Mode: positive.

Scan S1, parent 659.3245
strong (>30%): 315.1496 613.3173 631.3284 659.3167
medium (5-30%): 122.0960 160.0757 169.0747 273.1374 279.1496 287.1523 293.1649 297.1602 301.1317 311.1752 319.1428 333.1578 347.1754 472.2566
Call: Small ions: 122.0960 C8H12N+. Candidate ion formulas, none certain: C27H51N2O16+, score 0.22. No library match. Retention time: 193 s.

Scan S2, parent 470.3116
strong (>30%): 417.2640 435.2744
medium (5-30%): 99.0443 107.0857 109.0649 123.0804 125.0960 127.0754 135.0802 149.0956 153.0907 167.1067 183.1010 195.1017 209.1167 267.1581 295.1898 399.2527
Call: C25H44NO7+; most likely C25H40O7 as [M+NH4]+. No structure assigned. (p = 0.88). Retention time: 183 s.
Annotated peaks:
  m/z 435.2744 C25H39O6+ loss of H2O + NH3
  m/z 417.2640 C25H37O5+ loss of 2 H2O + NH3
  m/z 399.2527 C25H35O4+ loss of H9NO3
  m/z 295.1898 C17H27O4+ loss of C8H17NO3
  m/z 209.1167 C12H17O3+
  m/z 195.1017 C11H15O3+
  m/z 167.1067 C10H15O2+
  m/z 153.0907 C9H13O2+
  m/z 149.0956 C10H13O+
  m/z 135.0802 C9H11O+
  m/z 127.0754 C7H11O2+
  m/z 125.0960 C8H13O+
  m/z 123.0804 C8H11O+
  m/z 109.0649 C7H9O+
  m/z 107.0857 C8H11+
  m/z 99.0443 C5H7O2+

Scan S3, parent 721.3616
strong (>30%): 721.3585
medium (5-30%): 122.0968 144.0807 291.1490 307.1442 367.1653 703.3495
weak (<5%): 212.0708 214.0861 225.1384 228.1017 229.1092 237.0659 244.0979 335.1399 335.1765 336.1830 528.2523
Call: C42H49N4O7+; most likely C42H48N4O7 as [M+H]+. No structure assigned. (p = 0.89). Retention time: 186 s.
Annotated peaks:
  m/z 721.3585 C42H49N4O7+ (precursor)
  m/z 703.3495 C42H47N4O6+ loss of H2O
  m/z 367.1653 C21H23N2O4+
  m/z 336.1830 C18H26NO5+
  m/z 335.1765 C21H23N2O2+
  m/z 335.1399 C20H19N2O3+
  m/z 307.1442 C19H19N2O2+
  m/z 291.1490 C19H19N2O+
  m/z 244.0979 C14H14NO3+
  m/z 237.0659 C14H9N2O2+
  m/z 229.1092 C12H13N4O+
  m/z 228.1017 C14H14NO2+
  m/z 225.1384 C15H17N2+
  m/z 214.0861 C13H12NO2+
  m/z 212.0708 C13H10NO2+
  m/z 144.0807 C10H10N+
  m/z 122.0968 C8H12N+

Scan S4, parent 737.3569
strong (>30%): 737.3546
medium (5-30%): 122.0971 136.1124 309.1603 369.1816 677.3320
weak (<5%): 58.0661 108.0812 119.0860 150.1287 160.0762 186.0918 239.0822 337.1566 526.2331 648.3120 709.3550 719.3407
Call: Tentative composition C42H49N4O8+. (p = 0.83). Retention time: 166 s.
Annotated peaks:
  m/z 737.3546 C42H49N4O8+ (precursor)
  m/z 677.3320 C40H45N4O6+ loss of C2H4O2
  m/z 369.1816 C21H25N2O4+
  m/z 337.1566 C20H21N2O3+
  m/z 309.1603 C19H21N2O2+
  m/z 239.0822 C14H11N2O2+
  m/z 186.0918 C12H12NO+
  m/z 160.0762 C10H10NO+
  m/z 150.1287 C10H16N+
  m/z 136.1124 C9H14N+
  m/z 122.0971 C8H12N+
  m/z 119.0860 C9H11+
  m/z 108.0812 C7H10N+
  m/z 58.0661 C3H8N+

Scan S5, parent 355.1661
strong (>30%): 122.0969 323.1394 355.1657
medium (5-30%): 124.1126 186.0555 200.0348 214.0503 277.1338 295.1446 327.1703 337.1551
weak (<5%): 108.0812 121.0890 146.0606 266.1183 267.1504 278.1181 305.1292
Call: C20H23N2O4+; most likely C20H22N2O4 as [M+H]+. No structure assigned. (p = 0.73). Retention time: 167 s.
Annotated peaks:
  m/z 355.1657 C20H23N2O4+ (precursor)
  m/z 337.1551 C20H21N2O3+ loss of H2O
  m/z 327.1703 C19H23N2O3+ loss of CO
  m/z 323.1394 C19H19N2O3+ loss of CH4O
  m/z 295.1446 C18H19N2O2+ loss of C2H4O2
  m/z 277.1338 C18H17N2O+ loss of C2H6O3
  m/z 266.1183 C17H16NO2+ loss of C3H7NO2
  m/z 214.0503 C12H8NO3+ loss of C8H15NO
  m/z 200.0348 C11H6NO3+ loss of C9H17NO
  m/z 186.0555 C11H8NO2+ loss of C9H15NO2
  m/z 124.1126 C8H14N+
  m/z 122.0969 C8H12N+
  m/z 108.0812 C7H10N+
Candidates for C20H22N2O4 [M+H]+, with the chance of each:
  0.09 4,6-secoangustilobinal A, C=CC12CNCCC1C(C(=O)OC)(c1[nH]c3ccccc3c1C=O)CO2
  0.06 CC=C1CN2CCC1C(C=O)(C(=O)OC)c1[nH]c3cccc(O)c3c1C2 (in silico)
  0.85 something else

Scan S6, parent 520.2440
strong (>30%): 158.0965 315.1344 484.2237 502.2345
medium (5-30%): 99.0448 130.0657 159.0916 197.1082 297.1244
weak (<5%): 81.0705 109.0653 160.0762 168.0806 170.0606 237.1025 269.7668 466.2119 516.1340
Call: Tentative composition C29H34N3O6+. (p = 0.70). Retention time: 190 s.
Annotated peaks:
  m/z 502.2345 C29H32N3O5+ loss of H2O
  m/z 484.2237 C29H30N3O4+ loss of 2 H2O
  m/z 315.1344 C17H19N2O4+
  m/z 297.1244 C17H17N2O3+
  m/z 197.1082 C13H13N2+
  m/z 159.0916 C10H11N2+
  m/z 158.0965 C11H12N+
  m/z 130.0657 C9H8N+
  m/z 99.0448 C5H7O2+

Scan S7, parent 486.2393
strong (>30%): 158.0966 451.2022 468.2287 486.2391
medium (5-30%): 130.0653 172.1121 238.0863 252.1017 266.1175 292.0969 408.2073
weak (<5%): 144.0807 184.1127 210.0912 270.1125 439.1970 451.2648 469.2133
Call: C29H32N3O4+; most likely C29H31N3O4 as [M+H]+. No structure assigned. (p = 0.81). Retention time: 174 s.
Annotated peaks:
  m/z 486.2391 C29H32N3O4+ (precursor)
  m/z 469.2133 C29H29N2O4+ loss of NH3
  m/z 468.2287 C29H30N3O3+ loss of H2O
  m/z 451.2022 C29H27N2O3+ loss of H2O + NH3
  m/z 408.2073 C27H26N3O+ loss of C2H6O3
  m/z 292.0969 C18H14NO3+ loss of C11H18N2O
  m/z 270.1125 C16H16NO3+
  m/z 266.1175 C17H16NO2+
  m/z 252.1017 C16H14NO2+
  m/z 238.0863 C15H12NO2+
  m/z 210.0912 C14H12NO+
  m/z 184.1127 C13H14N+
  m/z 172.1121 C12H14N+
  m/z 158.0966 C11H12N+
  m/z 144.0807 C10H10N+
  m/z 130.0653 C9H8N+

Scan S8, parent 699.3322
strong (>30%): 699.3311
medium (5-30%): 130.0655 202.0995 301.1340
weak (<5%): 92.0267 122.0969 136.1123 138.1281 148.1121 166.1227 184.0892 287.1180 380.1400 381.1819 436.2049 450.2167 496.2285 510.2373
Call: Small ions: 148.1121 C10H14N+, 138.1281 C9H16N+, 136.1123 C9H14N+, 130.0655 C9H8N+, 122.0969 C8H12N+. No formula scored well. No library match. Retention time: 178 s.

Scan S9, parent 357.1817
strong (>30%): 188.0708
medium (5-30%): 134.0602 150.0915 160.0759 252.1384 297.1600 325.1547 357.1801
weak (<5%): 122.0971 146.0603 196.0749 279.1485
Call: C20H25N2O4+; most likely C20H24N2O4 as [M+H]+. No structure assigned. (p = 0.80). Retention time: 172 s.
Annotated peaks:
  m/z 357.1801 C20H25N2O4+ (precursor)
  m/z 325.1547 C19H21N2O3+ loss of CH4O
  m/z 297.1600 C18H21N2O2+ loss of C2H4O2
  m/z 252.1384 C17H18NO+ loss of C3H7NO3
  m/z 188.0708 C11H10NO2+ loss of C9H15NO2
  m/z 160.0759 C10H10NO+ loss of C10H15NO3
  m/z 150.0915 C9H12NO+
  m/z 134.0602 C8H8NO+

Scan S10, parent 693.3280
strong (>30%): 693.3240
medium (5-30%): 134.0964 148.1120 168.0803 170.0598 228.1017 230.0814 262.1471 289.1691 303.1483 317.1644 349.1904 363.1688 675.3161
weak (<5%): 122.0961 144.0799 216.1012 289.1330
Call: Small ions: 148.1120 C10H14N+, 134.0964 C9H12N+, 122.0961 C8H12N+. Candidate ion formulas, none certain: C40H45N4O7+, score 0.18. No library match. Retention time: 188 s.

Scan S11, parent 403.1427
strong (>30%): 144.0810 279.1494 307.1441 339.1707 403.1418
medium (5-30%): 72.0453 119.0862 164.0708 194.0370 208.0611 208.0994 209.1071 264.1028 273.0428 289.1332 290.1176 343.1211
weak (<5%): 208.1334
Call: Tentative composition C21H24ClN2O4+. (p = 0.61). Retention time: 177 s.
Annotated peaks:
  m/z 403.1418 C21H24ClN2O4+ (precursor)
  m/z 343.1211 C19H20ClN2O2+ loss of C2H4O2
  m/z 339.1707 C20H23N2O3+ loss of CHClO
  m/z 307.1441 C19H19N2O2+ loss of C2H5ClO2
  m/z 279.1494 C18H19N2O+ loss of C3H5ClO3
  m/z 273.0428 C14H10ClN2O2+ loss of C7H14O2
  m/z 264.1028 C17H14NO2+ loss of C4H10ClNO2
  m/z 209.1071 C14H13N2+ loss of C7H11ClO4
  m/z 208.1334 C12H18NO2+ loss of C9H6ClNO2
  m/z 208.0994 C14H12N2+•
  m/z 208.0611 C10H10NO4+ loss of C11H14ClN
  m/z 194.0370 C10H9ClNO+
  m/z 164.0708 C9H10NO2+
  m/z 144.0810 C10H10N+
  m/z 119.0862 C9H11+
  m/z 72.0453 C3H6NO+

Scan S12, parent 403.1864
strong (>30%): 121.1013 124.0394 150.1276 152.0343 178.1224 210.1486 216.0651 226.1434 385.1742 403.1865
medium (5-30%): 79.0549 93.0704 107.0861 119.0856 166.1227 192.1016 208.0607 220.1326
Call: Tentative composition C21H27N2O6+. (p = 0.60). Retention time: 184 s.
Annotated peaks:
  m/z 403.1865 C21H27N2O6+ (precursor)
  m/z 226.1434 C12H20NO3+ loss of C9H7NO3
  m/z 216.0651 C12H10NO3+ loss of C9H17NO3
  m/z 210.1486 C12H20NO2+ loss of C9H7NO4
  m/z 208.0607 C10H10NO4+ loss of C11H17NO2
  m/z 192.1016 C11H14NO2+
  m/z 178.1224 C11H16NO+
  m/z 166.1227 C10H16NO+
  m/z 152.0343 C7H6NO3+
  m/z 150.1276 C10H16N+
  m/z 124.0394 C6H6NO2+
  m/z 121.1013 C9H13+
  m/z 119.0856 C9H11+
  m/z 107.0861 C8H11+
  m/z 93.0704 C7H9+
  m/z 79.0549 C6H7+

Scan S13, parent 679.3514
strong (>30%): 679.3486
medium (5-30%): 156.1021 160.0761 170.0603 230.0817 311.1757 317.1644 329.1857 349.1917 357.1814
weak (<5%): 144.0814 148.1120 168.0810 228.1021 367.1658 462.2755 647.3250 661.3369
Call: Tentative composition C40H47N4O6+. (p = 0.75). Retention time: 176 s.
Annotated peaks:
  m/z 679.3486 C40H47N4O6+ (precursor)
  m/z 661.3369 C40H45N4O5+ loss of H2O
  m/z 647.3250 C39H43N4O5+ loss of CH4O
  m/z 462.2755 C28H36N3O3+
  m/z 367.1658 C21H23N2O4+
  m/z 357.1814 C20H25N2O4+
  m/z 349.1917 C22H25N2O2+
  m/z 329.1857 C19H25N2O3+
  m/z 317.1644 C21H21N2O+
  m/z 311.1757 C19H23N2O2+
  m/z 230.0817 C13H12NO3+
  m/z 228.1021 C14H14NO2+
  m/z 170.0603 C11H8NO+
  m/z 168.0810 C12H10N+
  m/z 160.0761 C10H10NO+
  m/z 156.1021 C8H14NO2+
  m/z 148.1120 C10H14N+
  m/z 144.0814 C10H10N+

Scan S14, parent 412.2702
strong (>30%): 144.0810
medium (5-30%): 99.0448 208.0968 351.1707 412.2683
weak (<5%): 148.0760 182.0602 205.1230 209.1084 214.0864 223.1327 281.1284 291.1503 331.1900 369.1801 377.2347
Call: Candidate ion formulas, none certain: C22H38NO6+, score 0.61. Assuming C22H38NO6+: fragments: 377.2347 C22H33O5+, 208.0968 C11H14NO3+, 144.0810 C10H10N+, 99.0448 C5H7O2+. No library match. Retention time: 181 s.

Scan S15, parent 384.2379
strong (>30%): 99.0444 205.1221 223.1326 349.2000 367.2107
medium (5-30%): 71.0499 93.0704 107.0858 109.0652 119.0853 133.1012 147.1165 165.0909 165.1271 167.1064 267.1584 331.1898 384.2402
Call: C20H34NO6+; most likely C20H30O6 as [M+NH4]+. No structure assigned. This scan alone may not settle the call. (p = 0.85). Retention time: 184 s.
Annotated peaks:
  m/z 384.2402 C20H34NO6+ (precursor)
  m/z 367.2107 C20H31O6+ loss of NH3
  m/z 331.1898 C20H27O4+ loss of 2 H2O + NH3
  m/z 267.1584 C15H23O4+ loss of C5H11NO2
  m/z 223.1326 C13H19O3+ loss of C7H15NO3
  m/z 205.1221 C13H17O2+ loss of C7H17NO4
  m/z 167.1064 C10H15O2+
  m/z 165.1271 C11H17O+
  m/z 165.0909 C10H13O2+
  m/z 147.1165 C11H15+
  m/z 133.1012 C10H13+
  m/z 119.0853 C9H11+
  m/z 109.0652 C7H9O+
  m/z 107.0858 C8H11+
  m/z 99.0444 C5H7O2+
  m/z 93.0704 C7H9+
  m/z 71.0499 C4H7O+

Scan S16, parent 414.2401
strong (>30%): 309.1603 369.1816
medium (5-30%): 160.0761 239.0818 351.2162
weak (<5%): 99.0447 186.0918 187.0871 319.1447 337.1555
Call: Losses from the precursor: C2H7N to 369.1816. Candidate ion formulas, none certain: C23H32N3O4+, score 0.15. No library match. Retention time: 167 s.

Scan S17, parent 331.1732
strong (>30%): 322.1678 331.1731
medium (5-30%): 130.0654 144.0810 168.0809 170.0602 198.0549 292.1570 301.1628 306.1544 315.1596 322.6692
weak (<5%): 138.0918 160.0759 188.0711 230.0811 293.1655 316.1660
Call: Losses from the precursor: CH2O to 301.1628. Small ions: 144.0810 C10H10N+, 130.0654 C9H8N+. No formula scored well. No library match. Retention time: 192 s.

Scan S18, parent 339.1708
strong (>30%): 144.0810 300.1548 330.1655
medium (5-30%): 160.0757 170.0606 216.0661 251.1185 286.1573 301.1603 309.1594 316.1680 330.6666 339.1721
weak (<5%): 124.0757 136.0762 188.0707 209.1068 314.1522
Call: C20H23N2O3+; most likely C20H22N2O3 as [M+H]+. No structure assigned. Some main peaks are unassigned, so the spectrum may be mixed. Retention time: 182 s.

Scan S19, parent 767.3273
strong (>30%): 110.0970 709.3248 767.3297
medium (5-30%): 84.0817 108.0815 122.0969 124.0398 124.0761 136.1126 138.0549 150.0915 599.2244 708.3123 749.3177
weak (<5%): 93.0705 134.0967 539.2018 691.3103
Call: Losses from the precursor: H2O to 749.3177. Small ions: 136.1126 C9H14N+, 124.0761 C7H10NO+, 124.0398 C6H6NO2+, 122.0969 C8H12N+, 110.0970 C7H12N+, 108.0815 C7H10N+, 84.0817 C5H10N+. No formula scored well. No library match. Retention time: 168 s.

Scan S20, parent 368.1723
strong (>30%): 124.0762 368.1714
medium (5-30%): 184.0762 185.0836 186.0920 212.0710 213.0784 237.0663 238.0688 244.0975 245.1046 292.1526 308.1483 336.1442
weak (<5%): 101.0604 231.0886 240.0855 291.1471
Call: Small ions: 124.0762 C7H10NO+, 101.0604 C5H9O2+. No formula scored well. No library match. Retention time: 167 s.

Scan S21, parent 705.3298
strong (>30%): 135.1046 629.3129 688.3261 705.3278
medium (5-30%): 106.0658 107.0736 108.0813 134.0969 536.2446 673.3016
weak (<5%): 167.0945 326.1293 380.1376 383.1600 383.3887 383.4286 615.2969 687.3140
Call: Small ions: 134.0969 C9H12N+, 108.0813 C7H10N+, 106.0658 C7H8N+. Candidate ion formulas, none certain: C28H53N2O18+, score 0.10. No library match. Retention time: 180 s.

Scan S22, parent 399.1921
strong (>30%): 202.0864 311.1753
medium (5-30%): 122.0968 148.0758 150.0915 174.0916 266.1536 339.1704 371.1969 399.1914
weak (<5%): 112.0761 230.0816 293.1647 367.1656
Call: C22H27N2O5+; most likely C22H26N2O5 as [M+H]+. No structure assigned. (p = 0.84). Retention time: 174 s.
Annotated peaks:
  m/z 399.1914 C22H27N2O5+ (precursor)
  m/z 371.1969 C21H27N2O4+ loss of CO
  m/z 339.1704 C20H23N2O3+ loss of C2H4O2
  m/z 311.1753 C19H23N2O2+ loss of C3H4O3
  m/z 266.1536 C18H20NO+ loss of C4H7NO4
  m/z 202.0864 C12H12NO2+ loss of C10H15NO3
  m/z 174.0916 C11H12NO+
  m/z 150.0915 C9H12NO+
  m/z 148.0758 C9H10NO+
  m/z 122.0968 C8H12N+

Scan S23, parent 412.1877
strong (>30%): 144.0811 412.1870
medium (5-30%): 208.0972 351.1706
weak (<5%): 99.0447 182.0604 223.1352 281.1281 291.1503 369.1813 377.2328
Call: Tentative composition C22H26N3O5+. (p = 0.68). Retention time: 180 s.
Annotated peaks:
  m/z 412.1870 C22H26N3O5+ (precursor)
  m/z 351.1706 C21H23N2O3+ loss of CH3NO2
  m/z 208.0972 C11H14NO3+
  m/z 144.0811 C10H10N+
  m/z 99.0447 C5H7O2+

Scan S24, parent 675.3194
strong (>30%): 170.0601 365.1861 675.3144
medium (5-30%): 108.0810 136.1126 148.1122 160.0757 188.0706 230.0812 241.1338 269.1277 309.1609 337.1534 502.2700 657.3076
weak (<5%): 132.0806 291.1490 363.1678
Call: Candidate ion formulas, none certain: C37H44FN4O7+, score 0.90; C40H43N4O6+, score 0.09. Top candidate: [M+H]+ of C37H43FN4O7. Assuming C37H44FN4O7+: fragment formulas: 657.3076 C37H42FN4O6+, 291.1490 C19H19N2O+, 241.1338 C15H17N2O+, 230.0812 C13H12NO3+, 188.0706 C11H10NO2+, 170.0601 C11H8NO+, 160.0757 C10H10NO+, 148.1122 C10H14N+, 136.1126 C9H14N+, 132.0806 C9H10N+, 108.0810 C7H10N+. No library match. Retention time: 169 s.

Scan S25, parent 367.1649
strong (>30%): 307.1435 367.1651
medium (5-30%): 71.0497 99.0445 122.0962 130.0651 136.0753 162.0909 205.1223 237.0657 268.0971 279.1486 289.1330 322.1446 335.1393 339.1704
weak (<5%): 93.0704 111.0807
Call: Tentative composition C21H23N2O4+. (p = 0.68). Retention time: 184 s.
Annotated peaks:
  m/z 367.1651 C21H23N2O4+ (precursor)
  m/z 339.1704 C20H23N2O3+ loss of CO
  m/z 335.1393 C20H19N2O3+ loss of CH4O
  m/z 322.1446 C20H20NO3+ loss of CH3NO
  m/z 307.1435 C19H19N2O2+ loss of C2H4O2
  m/z 289.1330 C19H17N2O+ loss of C2H6O3
  m/z 279.1486 C18H19N2O+ loss of C3H4O3
  m/z 268.0971 C16H14NO3+ loss of C5H9NO
  m/z 237.0657 C14H9N2O2+ loss of C7H14O2
  m/z 205.1223 C13H17O2+ loss of C8H6N2O2
  m/z 136.0753 C8H10NO+
  m/z 130.0651 C9H8N+
  m/z 122.0962 C8H12N+
  m/z 111.0807 C7H11O+
  m/z 99.0445 C5H7O2+
  m/z 93.0704 C7H9+
  m/z 71.0497 C4H7O+

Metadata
Sample origin: Tabernaemontana bovina
Mass spectrometer: Q Exactive
Material: leaves
Method: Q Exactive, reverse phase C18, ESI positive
Extract: ethyl acetate (100%)
Dataset: sdiv ecometabolomics toydataset
Tags: ecometabolomics
MassIVE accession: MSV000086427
